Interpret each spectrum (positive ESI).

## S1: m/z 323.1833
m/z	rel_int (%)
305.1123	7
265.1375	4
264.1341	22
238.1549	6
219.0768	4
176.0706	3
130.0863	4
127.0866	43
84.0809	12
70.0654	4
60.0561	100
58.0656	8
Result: Ion formula probably C14H23N6O3+. (p = 0.58). RT = 0.4 min.
Fragment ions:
58.0656: C3H8N+
84.0809: C5H10N+
127.0866: C6H11N2O+
238.1549: C12H20N3O2+
264.1341: C13H18N3O3+

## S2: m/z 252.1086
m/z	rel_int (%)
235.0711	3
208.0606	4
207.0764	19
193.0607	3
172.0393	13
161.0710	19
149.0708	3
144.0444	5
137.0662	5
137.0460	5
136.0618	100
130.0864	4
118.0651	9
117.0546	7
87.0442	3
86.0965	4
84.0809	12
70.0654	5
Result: Ion formula probably C9H18NO7+. This scan alone may not settle the call. RT = 0.4 min

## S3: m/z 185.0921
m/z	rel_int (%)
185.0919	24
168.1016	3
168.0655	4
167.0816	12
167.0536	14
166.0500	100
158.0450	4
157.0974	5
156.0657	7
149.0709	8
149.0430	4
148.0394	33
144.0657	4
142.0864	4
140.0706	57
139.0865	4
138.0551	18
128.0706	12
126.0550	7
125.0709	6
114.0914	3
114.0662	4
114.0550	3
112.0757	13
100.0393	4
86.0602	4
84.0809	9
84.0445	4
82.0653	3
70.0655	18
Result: Composition C8H13N2O3+; not identified further. RT = 0.4 min

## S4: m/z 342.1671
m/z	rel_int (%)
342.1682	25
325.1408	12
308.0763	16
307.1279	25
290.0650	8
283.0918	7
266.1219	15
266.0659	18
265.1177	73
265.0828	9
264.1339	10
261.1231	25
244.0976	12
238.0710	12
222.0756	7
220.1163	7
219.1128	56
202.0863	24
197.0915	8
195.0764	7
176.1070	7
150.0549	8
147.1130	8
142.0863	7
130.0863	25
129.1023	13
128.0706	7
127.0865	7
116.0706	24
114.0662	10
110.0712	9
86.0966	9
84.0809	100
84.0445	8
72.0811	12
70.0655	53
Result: Likely metal adduct ion. (p = 0.58). RT = 0.4 min

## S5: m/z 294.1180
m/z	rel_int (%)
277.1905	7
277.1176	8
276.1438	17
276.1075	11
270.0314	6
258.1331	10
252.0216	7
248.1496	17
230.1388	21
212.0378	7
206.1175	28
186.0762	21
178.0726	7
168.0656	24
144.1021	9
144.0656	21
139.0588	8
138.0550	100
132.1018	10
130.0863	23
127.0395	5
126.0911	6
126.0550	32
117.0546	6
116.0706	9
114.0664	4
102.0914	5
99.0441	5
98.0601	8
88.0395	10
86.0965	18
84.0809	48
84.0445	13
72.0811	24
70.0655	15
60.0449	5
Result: Tentatively N-Acetylmuramic Acid, CC(=O)NC1C(O)OC(CO)C(O)C1OC(C)C(=O)O (C11H19NO8, [M+H]+). Class: Organooxygen compounds. (p = 0.59). RT = 0.4 min.
Fragment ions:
60.0449: C2H6NO+
70.0655: C4H8N+
72.0811: C4H10N+
84.0445: C4H6NO+
84.0809: C5H10N+
86.0965: C5H12N+
88.0395: C3H6NO2+
98.0601: C5H8NO+
99.0441: C5H7O2+
102.0914: C5H12NO+
116.0706: C5H10NO2+
117.0546: C5H9O3+
126.0550: C6H8NO2+
126.0911: C7H12NO+
127.0395: C6H7O3+
130.0863: C6H12NO2+
132.1018: C6H14NO2+
138.0550: C7H8NO2+
144.0656: C6H10NO3+
144.1021: C7H14NO2+
168.0656: C8H10NO3+
186.0762: C8H12NO4+
276.1075: C11H18NO7+
Structure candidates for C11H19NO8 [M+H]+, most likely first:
N-Acetylmuramic Acid, CC(=O)NC1C(O)OC(CO)C(O)C1OC(C)C(=O)O (0.66)
something else (0.34)

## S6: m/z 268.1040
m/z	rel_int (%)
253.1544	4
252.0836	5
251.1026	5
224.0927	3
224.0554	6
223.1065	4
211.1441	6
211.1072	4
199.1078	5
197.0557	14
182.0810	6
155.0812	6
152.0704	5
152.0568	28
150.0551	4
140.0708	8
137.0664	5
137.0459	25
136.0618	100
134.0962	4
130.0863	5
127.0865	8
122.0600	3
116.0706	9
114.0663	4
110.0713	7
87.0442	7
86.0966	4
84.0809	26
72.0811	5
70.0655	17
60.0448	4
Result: Tentatively Adenosine, Nc1ncnc2c1ncn2C1OC(CO)C(O)C1O (C10H13N5O4, [M+H]+). Class: Purine nucleosides. (p = 0.67). RT = 0.4 min.
Fragment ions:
70.0655: C4H8N+
72.0811: C4H10N+
84.0809: C5H10N+
87.0442: C4H7O2+
110.0713: C5H8N3+
116.0706: C5H10NO2+
127.0865: C6H11N2O+
130.0863: C6H12NO2+
136.0618: C5H6N5+
137.0459: C5H5N4O+
140.0708: C7H10NO2+
150.0551: C8H8NO2+
152.0568: C5H6N5O+
152.0704: C8H10NO2+
155.0812: C7H11N2O2+
197.0557: C8H9N2O4+
Structure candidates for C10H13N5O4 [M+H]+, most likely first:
Adenosine, Nc1ncnc2c1ncn2C1OC(CO)C(O)C1O (0.67)
something else (0.33)

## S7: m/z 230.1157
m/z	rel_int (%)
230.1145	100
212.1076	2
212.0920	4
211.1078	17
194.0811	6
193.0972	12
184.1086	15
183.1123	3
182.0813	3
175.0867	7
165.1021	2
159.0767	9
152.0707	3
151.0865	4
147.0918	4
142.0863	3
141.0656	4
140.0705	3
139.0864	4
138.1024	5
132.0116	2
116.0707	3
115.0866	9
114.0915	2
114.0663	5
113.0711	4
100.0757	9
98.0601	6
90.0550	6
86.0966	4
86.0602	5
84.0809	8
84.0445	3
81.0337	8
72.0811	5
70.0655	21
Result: Small ions: 116.0707 C5H10NO2+, 90.0550 C3H8NO2+, 86.0966 C5H12N+, 86.0602 C4H8NO+, 84.0809 C5H10N+, 84.0445 C4H6NO+, 72.0811 C4H10N+, 70.0655 C4H8N+. Commonly read as 86.0966 (leucine or isoleucine immonium), 84.0809 (lysine or pipecolate immonium), 70.0655 (proline immonium), though other structures fit. RT = 0.4 min

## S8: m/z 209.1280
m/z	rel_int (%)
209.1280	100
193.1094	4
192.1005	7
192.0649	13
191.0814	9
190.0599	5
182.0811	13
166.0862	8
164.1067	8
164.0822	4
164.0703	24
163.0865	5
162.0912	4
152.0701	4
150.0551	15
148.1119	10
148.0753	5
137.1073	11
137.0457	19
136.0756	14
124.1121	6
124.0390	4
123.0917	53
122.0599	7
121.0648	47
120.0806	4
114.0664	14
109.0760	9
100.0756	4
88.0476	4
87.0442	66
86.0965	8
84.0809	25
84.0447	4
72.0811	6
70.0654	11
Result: Ion formula probably C11H17N2O2+. (p = 0.50). RT = 0.4 min.
Fragment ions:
70.0654: C4H8N+
72.0811: C4H10N+
84.0447: C4H6NO+
84.0809: C5H10N+
86.0965: C5H12N+
87.0442: C4H7O2+
100.0756: C5H10NO+
109.0760: C6H9N2+
120.0806: C8H10N+
121.0648: C8H9O+
122.0599: C7H8NO+
123.0917: C7H11N2+
124.0390: C6H6NO2+
124.1121: C8H14N+
136.0756: C8H10NO+
137.1073: C8H13N2+
148.0753: C9H10NO+
148.1119: C10H14N+
150.0551: C8H8NO2+
152.0701: C8H10NO2+
162.0912: C10H12NO+
163.0865: C9H11N2O+
164.0703: C9H10NO2+
164.1067: C10H14NO+
166.0862: C9H12NO2+
209.1280: C11H17N2O2+ (precursor)

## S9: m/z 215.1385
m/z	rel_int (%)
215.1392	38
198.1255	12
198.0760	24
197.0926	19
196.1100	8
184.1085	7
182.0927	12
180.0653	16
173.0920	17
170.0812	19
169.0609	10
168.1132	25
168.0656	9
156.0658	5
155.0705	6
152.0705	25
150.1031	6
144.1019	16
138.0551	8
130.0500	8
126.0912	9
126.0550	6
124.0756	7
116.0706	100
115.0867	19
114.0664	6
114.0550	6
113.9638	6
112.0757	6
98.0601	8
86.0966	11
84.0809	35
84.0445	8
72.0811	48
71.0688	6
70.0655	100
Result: C10H19N2O3+; most likely C10H18N2O3 as [M+H]+. No structure assigned. Class: Carboxylic acids and derivatives. This scan alone may not settle the call. (p = 0.80). RT = 0.4 min.
Fragment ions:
70.0655: C4H8N+
72.0811: C4H10N+
84.0445: C4H6NO+
84.0809: C5H10N+
86.0966: C5H12N+
98.0601: C5H8NO+
112.0757: C6H10NO+
114.0550: C5H8NO2+
115.0867: C5H11N2O+
116.0706: C5H10NO2+
124.0756: C7H10NO+
126.0550: C6H8NO2+
126.0912: C7H12NO+
130.0500: C5H8NO3+
138.0551: C7H8NO2+
144.1019: C7H14NO2+
152.0705: C8H10NO2+
155.0705: C8H11O3+
156.0658: C7H10NO3+
170.0812: C8H12NO3+
173.0920: C7H13N2O3+
182.0927: C10H14O3+•
215.1392: C10H19N2O3+ (precursor)
Structure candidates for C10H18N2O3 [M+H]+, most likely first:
Valylproline, CC(C)C(N)C(=O)N1CCCC1C(=O)O (0.13)
something else (0.87)

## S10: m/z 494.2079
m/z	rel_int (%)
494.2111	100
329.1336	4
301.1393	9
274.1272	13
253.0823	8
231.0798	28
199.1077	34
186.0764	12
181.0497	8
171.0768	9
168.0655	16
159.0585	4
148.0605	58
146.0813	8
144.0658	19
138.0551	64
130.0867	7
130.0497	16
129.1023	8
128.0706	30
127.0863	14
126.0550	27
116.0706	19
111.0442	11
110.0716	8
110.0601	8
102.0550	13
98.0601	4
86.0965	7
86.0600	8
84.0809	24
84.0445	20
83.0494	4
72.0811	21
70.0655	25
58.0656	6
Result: Small ions: 146.0813 C6H12NO3+, 144.0658 C6H10NO3+, 130.0867 C6H12NO2+, 130.0497 C5H8NO3+, 116.0706 C5H10NO2+, 102.0550 C4H8NO2+, 86.0965 C5H12N+, 86.0600 C4H8NO+, 84.0809 C5H10N+, 84.0445 C4H6NO+, 72.0811 C4H10N+, 70.0655 C4H8N+, 58.0656 C3H8N+. Commonly read as 84.0809 (lysine or pipecolate immonium), 84.0445 (glutamate or glutamine fragment), 70.0655 (proline immonium), though other structures fit. RT = 0.4 min

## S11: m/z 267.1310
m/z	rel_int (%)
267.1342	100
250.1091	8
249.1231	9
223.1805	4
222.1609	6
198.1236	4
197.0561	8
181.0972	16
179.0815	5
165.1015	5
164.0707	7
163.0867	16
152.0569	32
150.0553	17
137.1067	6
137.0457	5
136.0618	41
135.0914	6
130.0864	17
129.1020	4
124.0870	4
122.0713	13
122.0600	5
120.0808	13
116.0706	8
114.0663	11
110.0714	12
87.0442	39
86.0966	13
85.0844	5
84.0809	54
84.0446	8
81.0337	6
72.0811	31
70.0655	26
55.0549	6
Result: Ion formula probably C13H19N2O4+. (p = 0.71). RT = 0.4 min.
Fragment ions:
55.0549: C4H7+
70.0655: C4H8N+
72.0811: C4H10N+
81.0337: C5H5O+
84.0446: C4H6NO+
84.0809: C5H10N+
86.0966: C5H12N+
87.0442: C4H7O2+
116.0706: C5H10NO2+
120.0808: C8H10N+
122.0600: C7H8NO+
129.1020: C6H13N2O+
130.0864: C6H12NO2+
135.0914: C8H11N2+
137.1067: C8H13N2+
150.0553: C8H8NO2+
163.0867: C9H11N2O+
164.0707: C9H10NO2+
165.1015: C9H13N2O+
179.0815: C9H11N2O2+
181.0972: C9H13N2O2+
197.0561: C8H9N2O4+
249.1231: C13H17N2O3+
267.1342: C13H19N2O4+ (precursor)

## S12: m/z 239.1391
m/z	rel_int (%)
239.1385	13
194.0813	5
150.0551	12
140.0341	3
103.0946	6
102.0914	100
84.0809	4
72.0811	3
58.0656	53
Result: C12H19N2O3+; most likely C12H18N2O3 as [M+H]+. No structure assigned. This scan alone may not settle the call. (p = 0.81). RT = 0.5 min.
Fragment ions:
58.0656: C3H8N+
84.0809: C5H10N+
102.0914: C5H12NO+
150.0551: C8H8NO2+
194.0813: C10H12NO3+
239.1385: C12H19N2O3+ (precursor)
Structure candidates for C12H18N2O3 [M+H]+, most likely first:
1-(1,3-benzodioxol-5-ylamino)-3-(dimethylamino)propan-2-ol, CN(C)CC(O)CNc1ccc2c(c1)OCO2 (0.15)
something else (0.85)

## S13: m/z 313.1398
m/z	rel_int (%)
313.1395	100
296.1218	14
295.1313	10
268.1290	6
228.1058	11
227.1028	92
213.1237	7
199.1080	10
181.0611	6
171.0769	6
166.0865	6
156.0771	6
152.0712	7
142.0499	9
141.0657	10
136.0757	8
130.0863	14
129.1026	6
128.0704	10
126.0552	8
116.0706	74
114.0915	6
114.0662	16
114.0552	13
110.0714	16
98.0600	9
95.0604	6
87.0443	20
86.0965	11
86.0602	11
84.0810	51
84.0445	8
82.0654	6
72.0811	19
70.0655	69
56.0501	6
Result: Small ions: 152.0712 C8H10NO2+, 142.0499 C6H8NO3+, 141.0657 C6H9N2O2+, 129.1026 C6H13N2O+, 126.0552 C6H8NO2+, 116.0706 C5H10NO2+, 114.0552 C5H8NO2+, 95.0604 C5H7N2+, 87.0443 C4H7O2+, 86.0965 C5H12N+, 86.0602 C4H8NO+, 84.0810 C5H10N+, 84.0445 C4H6NO+, 82.0654 C5H8N+, 72.0811 C4H10N+, 70.0655 C4H8N+, 56.0501 C3H6N+. Commonly read as 84.0810 (lysine or pipecolate immonium), 70.0655 (proline immonium), though other structures fit. Ranked ion formulas (unconfirmed): C14H21N2O6+ (80% of fragment height); C15H17N6O2+ (85% of fragment height). RT = 0.5 min

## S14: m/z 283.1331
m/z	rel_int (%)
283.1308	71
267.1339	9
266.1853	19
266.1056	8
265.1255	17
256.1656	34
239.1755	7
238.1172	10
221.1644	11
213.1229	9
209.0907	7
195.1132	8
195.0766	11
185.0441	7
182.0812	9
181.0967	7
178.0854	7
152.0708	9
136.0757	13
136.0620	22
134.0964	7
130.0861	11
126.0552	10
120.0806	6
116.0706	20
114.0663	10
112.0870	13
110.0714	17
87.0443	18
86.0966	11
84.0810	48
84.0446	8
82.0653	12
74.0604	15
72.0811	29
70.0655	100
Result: Small ions: 134.0964 C9H12N+, 120.0806 C8H10N+, 116.0706 C5H10NO2+, 87.0443 C4H7O2+, 86.0966 C5H12N+, 84.0810 C5H10N+, 84.0446 C4H6NO+, 82.0653 C5H8N+, 74.0604 C3H8NO+, 72.0811 C4H10N+, 70.0655 C4H8N+. Commonly read as 84.0810 (lysine or pipecolate immonium), 70.0655 (proline immonium), though other structures fit. RT = 0.5 min

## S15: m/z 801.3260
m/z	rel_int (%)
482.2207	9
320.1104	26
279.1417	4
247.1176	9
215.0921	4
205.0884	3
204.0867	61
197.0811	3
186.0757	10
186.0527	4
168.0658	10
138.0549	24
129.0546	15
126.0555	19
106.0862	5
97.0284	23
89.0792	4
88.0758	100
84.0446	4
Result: Small ions: 126.0555 C6H8NO2+, 88.0758 C4H10NO+. RT = 0.5 min

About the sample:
Organism: Mus musculus
Mass spectrometer: Q Exactive
Study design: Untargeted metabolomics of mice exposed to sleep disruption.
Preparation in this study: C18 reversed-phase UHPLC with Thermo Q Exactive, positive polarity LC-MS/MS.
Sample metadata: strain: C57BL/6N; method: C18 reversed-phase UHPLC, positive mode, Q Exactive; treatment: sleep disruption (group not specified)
Project: ONR MouseStudy
